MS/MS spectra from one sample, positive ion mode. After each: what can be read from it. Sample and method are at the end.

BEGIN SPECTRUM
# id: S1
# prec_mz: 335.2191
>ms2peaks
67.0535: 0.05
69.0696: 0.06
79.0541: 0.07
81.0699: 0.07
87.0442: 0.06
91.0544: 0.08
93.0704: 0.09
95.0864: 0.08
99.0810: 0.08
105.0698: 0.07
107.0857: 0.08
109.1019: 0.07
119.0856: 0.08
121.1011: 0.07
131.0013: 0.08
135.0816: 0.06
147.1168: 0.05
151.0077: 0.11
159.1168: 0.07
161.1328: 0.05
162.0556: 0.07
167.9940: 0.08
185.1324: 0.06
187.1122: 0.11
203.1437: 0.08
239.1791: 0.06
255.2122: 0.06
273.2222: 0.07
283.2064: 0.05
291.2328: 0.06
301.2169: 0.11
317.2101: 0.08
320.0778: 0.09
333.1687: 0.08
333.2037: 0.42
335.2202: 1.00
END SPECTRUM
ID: Tentative composition C18H32NaO4+. RT = 18.7 min

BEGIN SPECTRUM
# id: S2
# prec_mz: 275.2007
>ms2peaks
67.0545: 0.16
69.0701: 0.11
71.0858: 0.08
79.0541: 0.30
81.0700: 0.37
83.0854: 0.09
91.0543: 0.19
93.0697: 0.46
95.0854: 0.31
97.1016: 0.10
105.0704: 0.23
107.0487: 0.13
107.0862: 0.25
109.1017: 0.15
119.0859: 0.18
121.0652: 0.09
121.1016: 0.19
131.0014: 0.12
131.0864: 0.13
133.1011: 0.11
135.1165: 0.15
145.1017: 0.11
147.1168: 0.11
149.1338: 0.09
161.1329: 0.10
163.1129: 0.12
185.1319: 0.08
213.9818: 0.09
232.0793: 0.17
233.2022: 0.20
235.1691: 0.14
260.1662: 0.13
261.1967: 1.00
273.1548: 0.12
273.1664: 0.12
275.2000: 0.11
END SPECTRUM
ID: The ion is C18H27O2+. RT = 18.7 min.
Annotated peaks: m/z 275.2000 precursor; m/z 235.1691 C15H23O2+ (C3H4 lost); m/z 185.1319 C14H17+ (C4H10O2 lost); m/z 163.1129 C11H15O+ (C7H12O lost); m/z 161.1329 C12H17+ (C6H10O2 lost); m/z 147.1168 C11H15+ (C7H12O2 lost); m/z 145.1017 C11H13+ (C7H14O2 lost); m/z 135.1165 C10H15+ (C8H12O2 lost); m/z 133.1011 C10H13+ (C8H14O2 lost); m/z 131.0864 C10H11+ (C8H16O2 lost); m/z 121.1016 C9H13+ (C9H14O2 lost); m/z 121.0652 C8H9O+ (C10H18O lost); m/z 119.0859 C9H11+ (C9H16O2 lost); m/z 109.1017 C8H13+ (C10H14O2 lost); m/z 107.0862 C8H11+ (C10H16O2 lost); m/z 107.0487 C7H7O+ (C11H20O lost); m/z 105.0704 C8H9+ (C10H18O2 lost); m/z 97.1016 C7H13+ (C11H14O2 lost); m/z 95.0854 C7H11+ (C11H16O2 lost); m/z 93.0697 C7H9+ (C11H18O2 lost); m/z 91.0543 C7H7+ (C11H20O2 lost); m/z 83.0854 C6H11+ (C12H16O2 lost); m/z 81.0700 C6H9+ (C12H18O2 lost); m/z 79.0541 C6H7+ (C12H20O2 lost); m/z 71.0858 C5H11+; m/z 69.0701 C5H9+; m/z 67.0545 C5H7+

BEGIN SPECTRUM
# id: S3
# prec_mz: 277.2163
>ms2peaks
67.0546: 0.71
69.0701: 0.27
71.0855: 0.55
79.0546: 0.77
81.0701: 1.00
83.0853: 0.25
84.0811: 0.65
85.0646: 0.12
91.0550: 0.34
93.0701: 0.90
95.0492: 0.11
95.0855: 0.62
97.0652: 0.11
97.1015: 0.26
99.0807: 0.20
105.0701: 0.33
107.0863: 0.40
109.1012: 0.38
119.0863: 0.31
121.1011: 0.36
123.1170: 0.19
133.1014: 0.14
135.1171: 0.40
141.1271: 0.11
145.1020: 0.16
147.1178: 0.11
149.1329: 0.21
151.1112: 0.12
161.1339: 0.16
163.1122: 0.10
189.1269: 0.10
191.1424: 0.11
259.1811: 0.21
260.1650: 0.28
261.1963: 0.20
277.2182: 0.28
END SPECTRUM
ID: Fragments with one fitting formula: 163.1122 C11H15O+, 149.1329 C11H17+, 147.1178 C11H15+, 145.1020 C11H13+, 135.1171 C10H15+, 133.1014 C10H13+, 123.1170 C9H15+, 121.1011 C9H13+, 119.0863 C9H11+, 109.1012 C8H13+, 107.0863 C8H11+, 105.0701 C8H9+, 99.0807 C6H11O+, 97.1015 C7H13+, 97.0652 C6H9O+, 95.0855 C7H11+, 95.0492 C6H7O+, 93.0701 C7H9+, 91.0550 C7H7+, 84.0811 C5H10N+, 83.0853 C6H11+, 81.0701 C6H9+, 79.0546 C6H7+, 71.0855 C5H11+, 69.0701 C5H9+, 67.0546 C5H7+. No formula scored well. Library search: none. RT = 18.9 min

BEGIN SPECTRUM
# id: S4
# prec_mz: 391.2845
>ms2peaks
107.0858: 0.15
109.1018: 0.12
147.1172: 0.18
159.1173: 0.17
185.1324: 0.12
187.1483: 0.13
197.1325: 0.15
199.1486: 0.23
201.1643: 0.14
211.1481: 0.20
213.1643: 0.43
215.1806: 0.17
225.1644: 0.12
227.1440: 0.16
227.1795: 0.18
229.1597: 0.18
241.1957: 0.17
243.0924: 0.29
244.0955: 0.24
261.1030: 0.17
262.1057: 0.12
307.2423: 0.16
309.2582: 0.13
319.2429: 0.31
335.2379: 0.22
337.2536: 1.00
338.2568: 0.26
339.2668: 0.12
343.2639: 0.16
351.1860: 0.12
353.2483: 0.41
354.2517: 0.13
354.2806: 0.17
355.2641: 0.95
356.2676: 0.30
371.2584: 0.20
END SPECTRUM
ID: [M+H-H2O]+ of C24H40O5; probably cholic acid, CC(CCC(=O)O)C1CCC2C3C(O)CC4CC(O)CCC4(C)C3CC(O)C12C or a near isomer. Likely class: Steroids and steroid derivatives. RT = 18.9 min.
Candidates, with the chance of each: Apocholic acid, CC(CCC(=O)O)C1CCC2=C3CCC4CC(O)CCC4(C)C3CC(O)C21C as [M+H]+ 28%; cholic acid, CC(CCC(=O)O)C1CCC2C3C(O)CC4CC(O)CCC4(C)C3CC(O)C12C as [M+H-H2O]+ 8%; 3alpha,11beta,12beta-Trihydroxy-5beta-cholan-24-oic Acid, CC(CCC(=O)O)C1CCC2C3CCC4CC(O)CCC4(C)C3C(O)C(O)C12C as [M+H-H2O]+ 4%; 7alpha-hydroxy-3-oxo-5beta-cholan-24-oate, CC(CCC(=O)O)C1CCC2C3C(O)CC4CC(=O)CCC4(C)C3CCC12C as [M+H]+ 4%; 7-Ketoisodeoxycholic acid, CC(CCC(=O)O)C1CCC2C3C(=O)CC4CCCCC4(C)C3CC(O)C12C as [M+H]+ 4%; something else 52%
Annotated peaks: m/z 355.2641 C24H35O2+ (2 H2O lost); m/z 343.2639 C23H35O2+ (CH4O2 lost); m/z 337.2536 C24H33O+ (3 H2O lost); m/z 319.2429 C24H31+ (H8O4 lost); m/z 309.2582 C23H33+ (CH6O4 lost); m/z 307.2423 C23H31+ (CH8O4 lost); m/z 241.1957 C18H25+ (C6H14O4 lost); m/z 229.1597 C16H21O+ (C8H18O3 lost); m/z 227.1795 C17H23+ (C7H16O4 lost); m/z 215.1806 C16H23+ (C8H16O4 lost); m/z 213.1643 C16H21+ (C8H18O4 lost); m/z 211.1481 C16H19+ (C8H20O4 lost); m/z 201.1643 C15H21+ (C9H18O4 lost); m/z 199.1486 C15H19+ (C9H20O4 lost); m/z 197.1325 C15H17+ (C9H22O4 lost); m/z 187.1483 C14H19+; m/z 185.1324 C14H17+; m/z 159.1173 C12H15+; m/z 147.1172 C11H15+; m/z 109.1018 C8H13+; m/z 107.0858 C8H11+

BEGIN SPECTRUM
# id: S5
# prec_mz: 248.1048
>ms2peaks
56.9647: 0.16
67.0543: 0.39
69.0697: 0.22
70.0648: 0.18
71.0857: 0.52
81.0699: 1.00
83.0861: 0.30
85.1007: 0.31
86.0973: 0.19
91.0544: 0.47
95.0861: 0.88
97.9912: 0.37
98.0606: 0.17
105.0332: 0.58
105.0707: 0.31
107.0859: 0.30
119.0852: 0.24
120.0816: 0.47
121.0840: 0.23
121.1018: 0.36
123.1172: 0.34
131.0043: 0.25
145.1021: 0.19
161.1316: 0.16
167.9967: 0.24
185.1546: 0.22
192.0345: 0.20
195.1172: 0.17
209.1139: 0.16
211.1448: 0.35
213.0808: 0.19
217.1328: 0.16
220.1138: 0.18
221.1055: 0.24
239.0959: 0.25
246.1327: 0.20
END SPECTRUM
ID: Neutral losses: C2H8NO4P to 107.0859. Fragments with one fitting formula: 145.1021 C11H13+, 123.1172 C9H15+, 121.1018 C9H13+, 120.0816 C8H10N+, 119.0852 C9H11+, 107.0859 C8H11+, 105.0707 C8H9+, 98.0606 C5H8NO+, 95.0861 C7H11+, 91.0544 C7H7+, 86.0973 C5H12N+, 85.1007 C6H13+, 83.0861 C6H11+, 81.0699 C6H9+, 71.0857 C5H11+, 70.0648 C4H8N+, 69.0697 C5H9+, 67.0543 C5H7+. Ranked ion formulas (unconfirmed): C10H19NO4P+, score 0.39. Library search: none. RT = 18.9 min

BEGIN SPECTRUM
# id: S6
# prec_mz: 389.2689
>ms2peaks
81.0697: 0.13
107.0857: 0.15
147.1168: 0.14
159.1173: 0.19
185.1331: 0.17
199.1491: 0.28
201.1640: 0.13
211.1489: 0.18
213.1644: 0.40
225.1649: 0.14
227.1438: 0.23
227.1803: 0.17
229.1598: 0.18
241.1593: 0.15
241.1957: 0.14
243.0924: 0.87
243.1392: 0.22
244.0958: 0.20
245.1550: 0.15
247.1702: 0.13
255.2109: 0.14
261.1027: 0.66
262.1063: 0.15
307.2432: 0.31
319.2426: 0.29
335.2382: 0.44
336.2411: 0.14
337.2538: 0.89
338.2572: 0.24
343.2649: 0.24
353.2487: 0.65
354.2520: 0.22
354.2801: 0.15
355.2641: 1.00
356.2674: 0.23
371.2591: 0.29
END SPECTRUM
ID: C24H37O4+; most likely C24H36O4 as [M+H]+. No structure assigned. RT = 18.9 min.
Candidates for C24H36O4 [M+H]+, with the chance of each: 3,12-Diketocholanic acid, CC(CCC(=O)O)C1CCC2C3CCC4CC(=O)CCC4(C)C3CC(=O)C12C 35%; 3alpha-Hydroxy-15-oxo-5beta-chol-8-en-24-oic Acid, CC(CCC(=O)O)C1CC(=O)C2C3=C(CCC21C)C1(C)CCC(O)CC1CC3 5%; 9(11),(5beta)-Cholenic acid-3alpha-ol-12-one, CC(CCC(=O)O)C1CCC2C3CCC4CC(O)CCC4(C)C3=CC(=O)C12C 4%; something else 56%
Annotated peaks: m/z 371.2591 C24H35O3+ (H2O lost); m/z 353.2487 C24H33O2+ (2 H2O lost); m/z 343.2649 C23H35O2+ (CH2O2 lost); m/z 335.2382 C24H31O+ (3 H2O lost); m/z 307.2432 C23H31+ (CH6O4 lost); m/z 255.2109 C19H27+ (C5H10O4 lost); m/z 247.1702 C16H23O2+ (C8H14O2 lost); m/z 245.1550 C16H21O2+ (C8H16O2 lost); m/z 243.1392 C16H19O2+ (C8H18O2 lost); m/z 241.1957 C18H25+ (C6H12O4 lost); m/z 241.1593 C17H21O+ (C7H16O3 lost); m/z 229.1598 C16H21O+ (C8H16O3 lost); m/z 227.1803 C17H23+ (C7H14O4 lost); m/z 227.1438 C16H19O+ (C8H18O3 lost); m/z 225.1649 C17H21+ (C7H16O4 lost); m/z 213.1644 C16H21+ (C8H16O4 lost); m/z 211.1489 C16H19+ (C8H18O4 lost); m/z 201.1640 C15H21+ (C9H16O4 lost); m/z 199.1491 C15H19+ (C9H18O4 lost); m/z 185.1331 C14H17+; m/z 159.1173 C12H15+; m/z 147.1168 C11H15+; m/z 107.0857 C8H11+; m/z 81.0697 C6H9+

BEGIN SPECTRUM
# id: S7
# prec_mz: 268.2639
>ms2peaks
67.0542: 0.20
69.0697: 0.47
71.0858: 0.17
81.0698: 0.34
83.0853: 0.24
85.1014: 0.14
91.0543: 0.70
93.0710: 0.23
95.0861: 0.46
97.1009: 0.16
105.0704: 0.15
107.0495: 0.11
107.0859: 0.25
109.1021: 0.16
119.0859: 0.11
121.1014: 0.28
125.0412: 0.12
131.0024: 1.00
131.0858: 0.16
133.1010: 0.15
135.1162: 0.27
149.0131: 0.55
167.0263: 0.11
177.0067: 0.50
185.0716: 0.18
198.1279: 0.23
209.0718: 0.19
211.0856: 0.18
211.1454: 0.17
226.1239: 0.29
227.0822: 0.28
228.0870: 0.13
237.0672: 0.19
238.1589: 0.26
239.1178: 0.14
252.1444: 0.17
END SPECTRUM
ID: Fragments with one fitting formula: 109.1021 C8H13+, 97.1009 C7H13+, 95.0861 C7H11+, 85.1014 C6H13+, 83.0853 C6H11+, 81.0698 C6H9+, 71.0858 C5H11+, 69.0697 C5H9+, 67.0542 C5H7+. No formula scored well. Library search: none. RT = 19.0 min

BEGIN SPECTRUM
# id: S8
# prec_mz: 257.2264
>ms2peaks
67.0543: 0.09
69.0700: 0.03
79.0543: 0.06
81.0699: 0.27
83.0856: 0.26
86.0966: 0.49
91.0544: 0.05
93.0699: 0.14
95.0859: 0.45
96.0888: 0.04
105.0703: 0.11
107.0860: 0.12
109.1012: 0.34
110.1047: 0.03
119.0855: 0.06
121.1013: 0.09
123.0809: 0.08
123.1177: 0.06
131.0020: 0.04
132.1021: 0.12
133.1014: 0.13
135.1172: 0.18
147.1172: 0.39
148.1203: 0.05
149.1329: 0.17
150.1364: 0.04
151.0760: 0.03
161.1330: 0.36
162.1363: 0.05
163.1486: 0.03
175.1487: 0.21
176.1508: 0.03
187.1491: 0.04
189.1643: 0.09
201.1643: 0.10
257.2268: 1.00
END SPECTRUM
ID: Neutral losses: C4H8 to 201.1643, C5H8 to 189.1643. Fragments with one fitting formula: 163.1486 C12H19+, 161.1330 C12H17+, 149.1329 C11H17+, 147.1172 C11H15+, 135.1172 C10H15+, 133.1014 C10H13+, 123.1177 C9H15+, 121.1013 C9H13+, 119.0855 C9H11+, 109.1012 C8H13+, 107.0860 C8H11+, 105.0703 C8H9+, 95.0859 C7H11+, 93.0699 C7H9+, 91.0544 C7H7+, 83.0856 C6H11+, 81.0699 C6H9+, 79.0543 C6H7+, 69.0700 C5H9+, 67.0543 C5H7+. No formula scored well. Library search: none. RT = 19.2 min

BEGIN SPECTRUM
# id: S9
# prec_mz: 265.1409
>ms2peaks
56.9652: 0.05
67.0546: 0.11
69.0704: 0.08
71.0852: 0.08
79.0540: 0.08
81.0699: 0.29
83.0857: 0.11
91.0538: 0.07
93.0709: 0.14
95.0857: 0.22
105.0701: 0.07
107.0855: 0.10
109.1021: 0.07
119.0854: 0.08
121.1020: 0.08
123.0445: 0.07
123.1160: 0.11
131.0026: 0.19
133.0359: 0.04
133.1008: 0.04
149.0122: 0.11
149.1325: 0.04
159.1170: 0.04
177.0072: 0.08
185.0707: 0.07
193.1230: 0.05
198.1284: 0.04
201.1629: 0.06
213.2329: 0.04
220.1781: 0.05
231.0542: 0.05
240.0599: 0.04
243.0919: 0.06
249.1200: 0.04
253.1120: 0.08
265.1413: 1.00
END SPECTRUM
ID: Fragments with one fitting formula: 149.1325 C11H17+, 121.1020 C9H13+, 109.1021 C8H13+, 107.0855 C8H11+, 95.0857 C7H11+, 83.0857 C6H11+, 81.0699 C6H9+, 79.0540 C6H7+, 71.0852 C5H11+, 69.0704 C5H9+, 67.0546 C5H7+. No formula scored well. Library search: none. RT = 19.2 min

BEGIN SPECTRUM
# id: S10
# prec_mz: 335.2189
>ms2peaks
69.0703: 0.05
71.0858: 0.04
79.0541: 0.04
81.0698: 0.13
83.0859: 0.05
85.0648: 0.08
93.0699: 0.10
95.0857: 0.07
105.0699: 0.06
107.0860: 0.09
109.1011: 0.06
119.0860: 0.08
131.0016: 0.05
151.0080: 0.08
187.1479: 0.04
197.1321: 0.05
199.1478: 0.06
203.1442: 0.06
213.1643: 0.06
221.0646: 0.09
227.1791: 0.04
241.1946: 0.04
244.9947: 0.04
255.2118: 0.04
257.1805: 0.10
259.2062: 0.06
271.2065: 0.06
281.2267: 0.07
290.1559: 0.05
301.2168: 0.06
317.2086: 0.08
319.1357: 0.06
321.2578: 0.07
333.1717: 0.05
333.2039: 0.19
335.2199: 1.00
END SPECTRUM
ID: Tentative composition C18H32NaO4+. RT = 19.3 min.
Annotated peaks: m/z 335.2199 precursor; m/z 317.2086 C18H30NaO3+ (H2O lost); m/z 259.2062 C18H27O+ (H5NaO3 lost); m/z 241.1946 C18H25+ (H7NaO4 lost); m/z 227.1791 C17H23+ (CH9NaO4 lost); m/z 213.1643 C16H21+ (C2H11NaO4 lost); m/z 199.1478 C15H19+ (C3H13NaO4 lost); m/z 197.1321 C15H17+ (C3H15NaO4 lost); m/z 119.0860 C9H11+; m/z 109.1011 C8H13+; m/z 107.0860 C8H11+; m/z 105.0699 C8H9+; m/z 95.0857 C7H11+; m/z 93.0699 C7H9+; m/z 85.0648 C5H9O+; m/z 83.0859 C6H11+; m/z 81.0698 C6H9+; m/z 79.0541 C6H7+; m/z 71.0858 C5H11+; m/z 69.0703 C5H9+

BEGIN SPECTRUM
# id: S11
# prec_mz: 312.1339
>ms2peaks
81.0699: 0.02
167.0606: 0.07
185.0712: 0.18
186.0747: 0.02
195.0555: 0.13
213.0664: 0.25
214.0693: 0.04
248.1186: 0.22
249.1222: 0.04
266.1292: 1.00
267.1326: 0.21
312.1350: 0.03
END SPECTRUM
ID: [M+H]+ of C17H17N3O3; best candidate, uncertain: CC(C)C(NC(=O)c1cc2c(cn1)[nH]c1ccccc12)C(=O)O. RT = 19.5 min.
Candidates for C17H17N3O3 [M+H]+, with the chance of each: CC(C)C(NC(=O)c1cc2c(cn1)[nH]c1ccccc12)C(=O)O 55%; CC(C)C(NC(=O)c1nccc2c1[nH]c1ccccc12)C(=O)O (in silico) 5%; something else 40%
Annotated peaks: m/z 312.1350 precursor; m/z 266.1292 C16H16N3O+ (CH2O2 lost); m/z 248.1186 C16H14N3+ (CH2O2 + H2O lost); m/z 213.0664 C12H9N2O2+ (C5H9NO lost); m/z 195.0555 C12H7N2O+ (C5H11NO2 lost); m/z 185.0712 C11H9N2O+ (C6H9NO2 lost); m/z 167.0606 C11H7N2+ (C6H11NO3 lost)

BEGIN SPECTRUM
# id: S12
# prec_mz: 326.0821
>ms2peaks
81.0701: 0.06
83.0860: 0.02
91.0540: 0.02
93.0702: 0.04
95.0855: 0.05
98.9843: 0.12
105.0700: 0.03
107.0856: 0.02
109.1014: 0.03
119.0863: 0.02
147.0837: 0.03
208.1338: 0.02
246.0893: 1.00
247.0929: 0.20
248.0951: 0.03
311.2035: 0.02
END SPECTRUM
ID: Fragments with one fitting formula: 95.0855 C7H11+, 81.0701 C6H9+. No formula scored well. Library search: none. RT = 19.6 min

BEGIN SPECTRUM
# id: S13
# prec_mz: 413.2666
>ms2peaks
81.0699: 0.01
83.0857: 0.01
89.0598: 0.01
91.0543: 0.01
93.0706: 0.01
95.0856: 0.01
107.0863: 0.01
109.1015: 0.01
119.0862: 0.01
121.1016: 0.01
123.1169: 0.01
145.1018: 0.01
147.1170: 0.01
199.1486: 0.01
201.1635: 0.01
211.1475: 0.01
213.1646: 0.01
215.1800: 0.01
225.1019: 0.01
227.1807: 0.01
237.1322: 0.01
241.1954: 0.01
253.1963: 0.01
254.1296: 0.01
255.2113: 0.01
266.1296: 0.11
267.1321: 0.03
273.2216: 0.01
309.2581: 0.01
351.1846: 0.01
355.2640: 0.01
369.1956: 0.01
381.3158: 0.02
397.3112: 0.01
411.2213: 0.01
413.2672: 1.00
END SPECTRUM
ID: Tentative composition C24H38NaO4+. Another ion of the same compound would help confirm this. RT = 19.7 min

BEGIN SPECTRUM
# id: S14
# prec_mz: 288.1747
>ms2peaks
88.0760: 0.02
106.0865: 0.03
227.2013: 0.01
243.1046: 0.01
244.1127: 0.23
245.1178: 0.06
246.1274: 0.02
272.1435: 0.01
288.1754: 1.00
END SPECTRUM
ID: Tentative composition C21H22N+. RT = 19.8 min.
Annotated peaks: m/z 288.1754 precursor; m/z 246.1274 C18H16N+ (C3H6 lost); m/z 244.1127 C18H14N+ (C3H8 lost)

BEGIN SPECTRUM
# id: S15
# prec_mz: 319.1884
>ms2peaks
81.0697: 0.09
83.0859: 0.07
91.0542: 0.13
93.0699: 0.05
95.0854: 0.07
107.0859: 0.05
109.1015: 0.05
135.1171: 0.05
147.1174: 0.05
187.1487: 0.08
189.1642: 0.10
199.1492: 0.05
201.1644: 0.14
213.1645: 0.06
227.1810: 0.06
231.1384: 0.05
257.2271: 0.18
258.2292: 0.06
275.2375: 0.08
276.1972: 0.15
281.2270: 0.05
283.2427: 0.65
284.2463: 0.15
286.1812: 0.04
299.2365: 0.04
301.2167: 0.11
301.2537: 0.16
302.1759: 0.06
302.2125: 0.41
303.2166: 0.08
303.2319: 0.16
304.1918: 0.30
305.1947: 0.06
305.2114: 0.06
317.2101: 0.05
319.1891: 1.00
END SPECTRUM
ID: Fragments with one fitting formula: 147.1174 C11H15+, 135.1171 C10H15+, 109.1015 C8H13+, 107.0859 C8H11+, 95.0854 C7H11+, 93.0699 C7H9+, 91.0542 C7H7+, 83.0859 C6H11+, 81.0697 C6H9+. No formula scored well. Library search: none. RT = 19.9 min

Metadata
Acquired on: maXis
Preparation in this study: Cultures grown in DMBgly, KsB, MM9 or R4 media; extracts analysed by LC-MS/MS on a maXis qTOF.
Medium: KsB
Run type: medium control
Title: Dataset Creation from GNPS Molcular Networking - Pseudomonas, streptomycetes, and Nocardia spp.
Tags: paired omics, Pseudomonas, Nocardia, Streptomycetes
